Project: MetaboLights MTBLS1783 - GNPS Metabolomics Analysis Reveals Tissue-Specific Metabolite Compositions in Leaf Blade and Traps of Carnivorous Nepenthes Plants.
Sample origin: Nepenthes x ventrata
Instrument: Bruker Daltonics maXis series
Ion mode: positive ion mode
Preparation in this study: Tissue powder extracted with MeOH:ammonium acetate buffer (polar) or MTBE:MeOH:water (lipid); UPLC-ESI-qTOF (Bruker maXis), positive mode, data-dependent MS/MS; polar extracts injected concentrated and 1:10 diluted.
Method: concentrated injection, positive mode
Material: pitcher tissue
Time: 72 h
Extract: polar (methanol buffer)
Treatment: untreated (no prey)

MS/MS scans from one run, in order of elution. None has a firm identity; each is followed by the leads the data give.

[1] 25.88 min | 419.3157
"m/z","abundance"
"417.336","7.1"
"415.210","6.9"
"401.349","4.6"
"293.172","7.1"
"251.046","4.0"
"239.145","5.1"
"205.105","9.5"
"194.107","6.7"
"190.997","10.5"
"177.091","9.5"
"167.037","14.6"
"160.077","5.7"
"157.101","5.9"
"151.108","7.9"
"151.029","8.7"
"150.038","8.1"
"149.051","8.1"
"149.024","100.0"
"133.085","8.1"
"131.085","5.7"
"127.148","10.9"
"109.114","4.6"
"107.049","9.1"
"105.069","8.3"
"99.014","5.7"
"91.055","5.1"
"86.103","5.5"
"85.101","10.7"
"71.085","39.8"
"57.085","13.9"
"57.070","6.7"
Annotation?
Best ion formula, uncertain: C26H43O4+. Likely class: Benzene and substituted derivatives.
Candidates for C26H42O4 [M+H]+, with the chance of each: Diisononyl phthalate, CC(C)CCCCCCOC(=O)c1ccccc1C(=O)OCCCCCCC(C)C, p=7%; bis(2,6-dimethylheptyl) benzene-1,2-dicarboxylate, CC(C)CCCC(C)COC(=O)c1ccccc1C(=O)OCC(C)CCCC(C)C, p=4%; bis(4,5-dimethylheptyl) benzene-1,2-dicarboxylate, CCC(C)C(C)CCCOC(=O)c1ccccc1C(=O)OCCCC(C)C(C)CC, p=4%; something else, p=85%
Peak assignments: 177.091 = C11H13O2+; 157.101 = C12H13+; 149.024 = C8H5O3+; 131.085 = C10H11+; 127.148 = C9H19+; 107.049 = C7H7O+; 91.055 = C7H7+; 85.101 = C6H13+; 71.085 = C5H11+; 57.070 = C4H9+

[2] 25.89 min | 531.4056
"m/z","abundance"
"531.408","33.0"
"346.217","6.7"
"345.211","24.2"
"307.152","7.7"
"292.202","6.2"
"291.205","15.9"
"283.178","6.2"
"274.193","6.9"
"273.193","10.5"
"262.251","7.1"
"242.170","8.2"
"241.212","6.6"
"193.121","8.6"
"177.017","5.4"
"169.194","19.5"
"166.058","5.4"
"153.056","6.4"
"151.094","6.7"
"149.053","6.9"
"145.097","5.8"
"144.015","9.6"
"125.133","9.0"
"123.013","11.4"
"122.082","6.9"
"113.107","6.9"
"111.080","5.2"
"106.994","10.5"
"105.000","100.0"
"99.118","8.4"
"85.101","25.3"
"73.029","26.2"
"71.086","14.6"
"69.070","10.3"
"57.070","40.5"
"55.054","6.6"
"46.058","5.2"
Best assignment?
[M+H]+ of C30H58O5S; probably CCCCCCCCCCCCOC(=O)CCSCCC(=O)OCCCCCCC(O)CCCCC or a near isomer. Likely class: Carboxylic acids and derivatives.
Candidates for C30H58O5S [M+H]+, with the chance of each: Didodecyl 3,3'-sulphinylbispropionate, CCCCCCCCCCCCOC(=O)CC[S+]([O-])CCC(=O)OCCCCCCCCCCCC, p=30%; CCCCCCCCCCCCOC(=O)CCSCCC(=O)OCCCCCCC(O)CCCCC, p=5%; CCCCCCCCCCCCOC(=O)CCSCC(O)C(=O)OCCCCCCCCCCCC, p=4%; CC(C)CCCCCCCCCOC(=O)CC[S+]([O-])CCC(=O)OCCCCCCCCCC(C)C (in silico), p=3%; CCCCCCCCCCCCOC(=O)CCSCCC(=O)OCCCCCCCCCCCCO (in silico), p=3%; something else, p=55%
Peak assignments: 531.408 = C30H59O5S+ precursor; 193.121 = C12H17O2+; 169.194 = C12H25+; 125.133 = C9H17+; 111.080 = C7H11O+; 105.000 = C3H5O2S+; 85.101 = C6H13+; 73.029 = C3H5O2+; 71.086 = C5H11+; 69.070 = C5H9+; 57.070 = C4H9+; 55.054 = C4H7+

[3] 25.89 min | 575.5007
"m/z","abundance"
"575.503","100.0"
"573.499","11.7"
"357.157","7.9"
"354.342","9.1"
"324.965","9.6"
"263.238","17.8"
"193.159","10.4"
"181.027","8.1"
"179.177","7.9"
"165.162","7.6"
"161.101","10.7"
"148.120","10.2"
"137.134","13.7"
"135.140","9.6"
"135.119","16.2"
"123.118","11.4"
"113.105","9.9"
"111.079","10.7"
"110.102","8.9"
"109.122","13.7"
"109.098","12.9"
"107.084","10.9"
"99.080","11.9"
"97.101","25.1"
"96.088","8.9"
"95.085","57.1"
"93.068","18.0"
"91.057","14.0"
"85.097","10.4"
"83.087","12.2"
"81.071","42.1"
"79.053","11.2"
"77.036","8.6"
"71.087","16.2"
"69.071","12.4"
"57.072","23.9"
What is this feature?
Ion formula C37H67O4+; adduct and structure open.

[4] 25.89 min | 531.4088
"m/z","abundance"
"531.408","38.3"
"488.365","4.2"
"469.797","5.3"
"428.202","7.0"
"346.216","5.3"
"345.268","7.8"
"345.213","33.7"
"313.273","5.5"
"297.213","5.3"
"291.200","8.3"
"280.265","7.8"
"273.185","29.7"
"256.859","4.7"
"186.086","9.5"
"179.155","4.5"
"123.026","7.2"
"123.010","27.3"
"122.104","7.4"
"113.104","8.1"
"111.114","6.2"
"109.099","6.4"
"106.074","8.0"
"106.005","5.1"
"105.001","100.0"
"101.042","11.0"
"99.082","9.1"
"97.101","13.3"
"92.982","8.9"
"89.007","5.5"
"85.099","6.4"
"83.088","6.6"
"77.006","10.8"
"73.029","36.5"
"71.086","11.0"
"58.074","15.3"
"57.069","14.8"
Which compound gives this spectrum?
[M+H]+ of C30H58O5S; a weak lead is CCCCCCCCCCCCOC(=O)CCSCCC(=O)OCCCCCCC(O)CCCCC or something close to it. This scan alone may not settle the call.
Candidates for C30H58O5S [M+H]+, with the chance of each: Didodecyl 3,3'-sulphinylbispropionate, CCCCCCCCCCCCOC(=O)CC[S+]([O-])CCC(=O)OCCCCCCCCCCCC, p=19%; CCCCCCCCCCCCOC(=O)CCSCCC(=O)OCCCCCCC(O)CCCCC, p=15%; CCCCCCCCCCCCOC(=O)CCSCC(O)C(=O)OCCCCCCCCCCCC, p=5%; something else, p=61%
Peak assignments: 531.408 = C30H59O5S+ precursor; 313.273 = C19H37O3+; 273.185 = C18H25O2+; 123.026 = C7H7S+; 105.001 = C3H5O2S+; 101.042 = C5H9S+; 97.101 = C7H13+; 92.982 = CHO5+; 73.029 = C3H5O2+; 71.086 = C5H11+; 57.069 = C4H9+

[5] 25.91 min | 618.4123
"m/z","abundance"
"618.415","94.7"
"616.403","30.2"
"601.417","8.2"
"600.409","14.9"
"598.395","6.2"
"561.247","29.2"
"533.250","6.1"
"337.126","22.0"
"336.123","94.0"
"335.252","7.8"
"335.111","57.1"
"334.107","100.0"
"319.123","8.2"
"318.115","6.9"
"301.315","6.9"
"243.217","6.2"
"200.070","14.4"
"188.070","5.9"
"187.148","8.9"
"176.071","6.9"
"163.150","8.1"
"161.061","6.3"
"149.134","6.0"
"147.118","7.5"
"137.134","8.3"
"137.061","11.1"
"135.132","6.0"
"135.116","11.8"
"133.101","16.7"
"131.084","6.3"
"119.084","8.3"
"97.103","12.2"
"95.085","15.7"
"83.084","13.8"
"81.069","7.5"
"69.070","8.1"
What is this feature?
Fragments with one fitting formula: 135.116 C10H15+, 133.101 C10H13+, 95.085 C7H11+, 81.069 C6H9+, 69.070 C5H9+.

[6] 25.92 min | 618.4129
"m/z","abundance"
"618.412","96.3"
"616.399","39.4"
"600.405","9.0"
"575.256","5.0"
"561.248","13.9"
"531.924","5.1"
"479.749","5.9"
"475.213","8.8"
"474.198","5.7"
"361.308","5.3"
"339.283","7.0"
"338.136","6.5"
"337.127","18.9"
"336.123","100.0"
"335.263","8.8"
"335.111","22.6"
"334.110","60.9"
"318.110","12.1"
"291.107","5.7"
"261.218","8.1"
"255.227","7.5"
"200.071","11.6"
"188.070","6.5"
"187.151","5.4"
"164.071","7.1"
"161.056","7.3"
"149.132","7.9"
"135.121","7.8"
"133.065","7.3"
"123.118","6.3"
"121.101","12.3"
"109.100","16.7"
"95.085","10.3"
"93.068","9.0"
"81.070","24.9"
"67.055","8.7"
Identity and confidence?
Fragments with one fitting formula: 149.132 C11H17+, 121.101 C9H13+, 109.100 C8H13+, 95.085 C7H11+, 81.070 C6H9+, 67.055 C5H7+.

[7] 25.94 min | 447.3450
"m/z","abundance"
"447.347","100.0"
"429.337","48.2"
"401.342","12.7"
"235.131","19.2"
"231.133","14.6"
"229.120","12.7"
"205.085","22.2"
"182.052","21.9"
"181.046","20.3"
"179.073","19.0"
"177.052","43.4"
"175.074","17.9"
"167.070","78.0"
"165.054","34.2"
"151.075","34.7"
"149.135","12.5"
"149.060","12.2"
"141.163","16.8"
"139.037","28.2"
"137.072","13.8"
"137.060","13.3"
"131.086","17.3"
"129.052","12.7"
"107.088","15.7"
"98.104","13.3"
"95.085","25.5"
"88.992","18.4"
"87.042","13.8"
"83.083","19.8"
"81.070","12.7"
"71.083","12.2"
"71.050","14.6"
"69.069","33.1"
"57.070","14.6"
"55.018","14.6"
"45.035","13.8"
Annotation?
Ion formula C28H47O4+; adduct and structure open.

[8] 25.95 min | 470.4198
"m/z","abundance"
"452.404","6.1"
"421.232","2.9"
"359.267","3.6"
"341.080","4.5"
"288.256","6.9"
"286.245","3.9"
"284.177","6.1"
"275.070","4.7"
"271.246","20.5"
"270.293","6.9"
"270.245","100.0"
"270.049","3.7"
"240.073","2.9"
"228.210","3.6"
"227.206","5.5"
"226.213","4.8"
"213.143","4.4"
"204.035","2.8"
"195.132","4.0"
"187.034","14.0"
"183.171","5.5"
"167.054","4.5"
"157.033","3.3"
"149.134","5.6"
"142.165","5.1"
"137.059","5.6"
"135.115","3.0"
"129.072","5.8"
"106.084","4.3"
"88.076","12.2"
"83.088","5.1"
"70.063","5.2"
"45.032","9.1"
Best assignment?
Ion formula C28H56NO4+; adduct and structure open. This scan alone may not settle the call.

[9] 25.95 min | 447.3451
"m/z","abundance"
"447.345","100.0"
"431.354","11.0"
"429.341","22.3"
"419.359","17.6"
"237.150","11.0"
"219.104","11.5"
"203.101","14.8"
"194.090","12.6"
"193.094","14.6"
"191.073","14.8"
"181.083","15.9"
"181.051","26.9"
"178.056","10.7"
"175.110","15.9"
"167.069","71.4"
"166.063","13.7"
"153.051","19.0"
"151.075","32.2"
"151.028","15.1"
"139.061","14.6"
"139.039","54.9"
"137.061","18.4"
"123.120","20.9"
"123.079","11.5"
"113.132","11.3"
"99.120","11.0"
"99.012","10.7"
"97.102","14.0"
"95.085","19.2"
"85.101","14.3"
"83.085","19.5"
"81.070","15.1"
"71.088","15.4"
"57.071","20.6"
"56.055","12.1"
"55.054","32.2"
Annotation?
Ion formula C28H47O4+; adduct and structure open.

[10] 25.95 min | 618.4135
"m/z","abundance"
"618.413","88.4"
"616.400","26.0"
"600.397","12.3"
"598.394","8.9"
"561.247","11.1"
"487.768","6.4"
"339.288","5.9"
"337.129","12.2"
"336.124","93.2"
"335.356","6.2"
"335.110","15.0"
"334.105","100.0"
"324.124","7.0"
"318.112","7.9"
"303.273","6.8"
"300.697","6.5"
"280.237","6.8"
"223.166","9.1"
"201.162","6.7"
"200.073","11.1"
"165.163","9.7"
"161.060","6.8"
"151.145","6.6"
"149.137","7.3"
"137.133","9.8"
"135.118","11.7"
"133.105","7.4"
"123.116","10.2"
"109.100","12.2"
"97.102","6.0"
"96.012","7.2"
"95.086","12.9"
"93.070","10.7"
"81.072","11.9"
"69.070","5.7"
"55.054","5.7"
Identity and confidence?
Fragments with one fitting formula: 165.163 C12H21+, 137.133 C10H17+, 123.116 C9H15+, 109.100 C8H13+, 97.102 C7H13+, 95.086 C7H11+, 93.070 C7H9+, 69.070 C5H9+, 55.054 C4H7+.

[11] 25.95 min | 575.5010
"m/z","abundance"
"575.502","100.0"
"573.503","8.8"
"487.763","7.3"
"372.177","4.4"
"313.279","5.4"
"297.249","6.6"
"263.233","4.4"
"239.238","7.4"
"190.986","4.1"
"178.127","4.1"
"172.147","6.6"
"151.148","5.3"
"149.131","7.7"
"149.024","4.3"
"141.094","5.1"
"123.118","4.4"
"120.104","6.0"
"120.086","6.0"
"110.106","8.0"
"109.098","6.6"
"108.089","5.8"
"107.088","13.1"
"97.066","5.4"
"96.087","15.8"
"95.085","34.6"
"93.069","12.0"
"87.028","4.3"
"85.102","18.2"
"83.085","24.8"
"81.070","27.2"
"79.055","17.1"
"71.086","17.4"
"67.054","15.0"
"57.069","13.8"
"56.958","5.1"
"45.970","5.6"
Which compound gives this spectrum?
Ion formula C37H67O4+; adduct and structure open.

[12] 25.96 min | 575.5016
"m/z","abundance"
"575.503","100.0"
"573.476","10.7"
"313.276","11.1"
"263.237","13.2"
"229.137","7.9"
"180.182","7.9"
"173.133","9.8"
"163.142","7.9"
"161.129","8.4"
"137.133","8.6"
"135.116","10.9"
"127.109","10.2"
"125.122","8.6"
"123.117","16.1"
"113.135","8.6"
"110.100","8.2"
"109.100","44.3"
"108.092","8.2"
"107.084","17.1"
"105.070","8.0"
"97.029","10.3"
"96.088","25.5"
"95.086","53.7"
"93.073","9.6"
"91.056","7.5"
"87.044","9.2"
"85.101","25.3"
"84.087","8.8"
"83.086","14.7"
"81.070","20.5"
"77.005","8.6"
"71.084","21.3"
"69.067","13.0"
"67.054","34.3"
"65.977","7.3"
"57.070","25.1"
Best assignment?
Ion formula C37H67O4+; adduct and structure open. This scan alone may not settle the call.
Peak assignments: 575.503 = C37H67O4+ precursor; 263.237 = C18H31O+; 173.133 = C13H17+; 137.133 = C10H17+; 135.116 = C10H15+; 123.117 = C9H15+; 109.100 = C8H13+; 107.084 = C8H11+; 105.070 = C8H9+; 97.029 = C5H5O2+; 95.086 = C7H11+; 87.044 = C4H7O2+; 85.101 = C6H13+; 83.086 = C6H11+; 81.070 = C6H9+; 67.054 = C5H7+; 57.070 = C4H9+

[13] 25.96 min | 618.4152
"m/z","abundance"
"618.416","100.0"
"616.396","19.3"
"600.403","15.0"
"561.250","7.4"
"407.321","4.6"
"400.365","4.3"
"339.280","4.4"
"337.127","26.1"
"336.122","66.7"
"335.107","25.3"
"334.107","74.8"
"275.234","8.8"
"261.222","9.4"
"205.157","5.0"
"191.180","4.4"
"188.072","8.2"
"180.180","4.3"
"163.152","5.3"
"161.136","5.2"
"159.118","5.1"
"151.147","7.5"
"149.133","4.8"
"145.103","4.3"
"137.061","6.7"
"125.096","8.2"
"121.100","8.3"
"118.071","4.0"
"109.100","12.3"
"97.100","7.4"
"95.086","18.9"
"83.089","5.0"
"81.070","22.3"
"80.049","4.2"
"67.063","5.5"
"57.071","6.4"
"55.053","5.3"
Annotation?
Fragments with one fitting formula: 149.133 C11H17+, 125.096 C8H13O+, 109.100 C8H13+, 95.086 C7H11+, 81.070 C6H9+, 80.049 C5H6N+, 55.053 C4H7+.

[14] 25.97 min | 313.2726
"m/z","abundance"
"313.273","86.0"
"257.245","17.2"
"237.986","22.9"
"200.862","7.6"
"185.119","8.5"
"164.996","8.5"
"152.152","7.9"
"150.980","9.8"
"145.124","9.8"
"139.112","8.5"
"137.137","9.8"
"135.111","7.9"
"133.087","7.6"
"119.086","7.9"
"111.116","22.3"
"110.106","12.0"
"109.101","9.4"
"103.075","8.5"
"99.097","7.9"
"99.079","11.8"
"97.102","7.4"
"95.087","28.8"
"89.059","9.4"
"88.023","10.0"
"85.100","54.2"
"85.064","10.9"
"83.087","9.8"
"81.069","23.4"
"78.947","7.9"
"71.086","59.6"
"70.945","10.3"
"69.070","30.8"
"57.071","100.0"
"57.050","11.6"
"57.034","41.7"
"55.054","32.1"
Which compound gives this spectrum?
Ion formula C19H37O3+; adduct and structure open. Likely class: Glycerolipids.
Peak assignments: 313.273 = C19H37O3+ precursor; 139.112 = C9H15O+; 119.086 = C9H11+; 111.116 = C8H15+; 109.101 = C8H13+; 103.075 = C5H11O2+; 99.079 = C6H11O+; 97.102 = C7H13+; 85.100 = C6H13+; 85.064 = C5H9O+; 81.069 = C6H9+; 71.086 = C5H11+; 69.070 = C5H9+; 57.034 = C3H5O+; 55.054 = C4H7+

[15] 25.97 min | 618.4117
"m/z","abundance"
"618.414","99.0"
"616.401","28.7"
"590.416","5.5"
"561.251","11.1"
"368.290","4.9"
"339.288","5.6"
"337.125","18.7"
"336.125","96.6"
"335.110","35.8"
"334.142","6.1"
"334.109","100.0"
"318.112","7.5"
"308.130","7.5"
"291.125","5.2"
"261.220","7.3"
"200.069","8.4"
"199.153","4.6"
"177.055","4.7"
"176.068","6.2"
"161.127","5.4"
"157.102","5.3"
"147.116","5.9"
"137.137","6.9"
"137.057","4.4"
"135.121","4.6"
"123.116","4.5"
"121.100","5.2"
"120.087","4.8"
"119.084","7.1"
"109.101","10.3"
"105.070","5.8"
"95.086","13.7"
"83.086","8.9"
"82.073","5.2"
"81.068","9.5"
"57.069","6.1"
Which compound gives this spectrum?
Fragments with one fitting formula: 147.116 C11H15+, 121.100 C9H13+, 109.101 C8H13+, 105.070 C8H9+, 95.086 C7H11+, 83.086 C6H11+, 57.069 C4H9+.

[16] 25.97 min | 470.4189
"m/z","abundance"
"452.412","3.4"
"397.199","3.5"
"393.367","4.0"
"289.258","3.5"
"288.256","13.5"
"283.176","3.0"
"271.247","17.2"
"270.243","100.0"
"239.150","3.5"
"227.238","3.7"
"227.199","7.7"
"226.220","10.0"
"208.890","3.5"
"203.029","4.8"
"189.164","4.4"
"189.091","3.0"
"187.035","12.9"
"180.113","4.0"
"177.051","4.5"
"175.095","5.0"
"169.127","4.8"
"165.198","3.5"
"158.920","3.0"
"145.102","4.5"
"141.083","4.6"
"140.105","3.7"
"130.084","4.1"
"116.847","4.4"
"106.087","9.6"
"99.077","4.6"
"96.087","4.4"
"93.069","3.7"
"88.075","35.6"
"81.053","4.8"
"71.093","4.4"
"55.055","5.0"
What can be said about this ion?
Ion formula C28H56NO4+; adduct and structure open. This scan alone may not settle the call.
Candidates for C28H55NO4 [M+H]+, with the chance of each: 2-[dodecanoyl(2-hydroxyethyl)amino]ethyl dodecanoate, CCCCCCCCCCCC(=O)OCCN(CCO)C(=O)CCCCCCCCCCC, p=15%; something else, p=85%
Peak assignments: 270.243 = C16H32NO2+; 189.164 = C14H21+; 88.075 = C4H10NO+; 55.055 = C4H7+
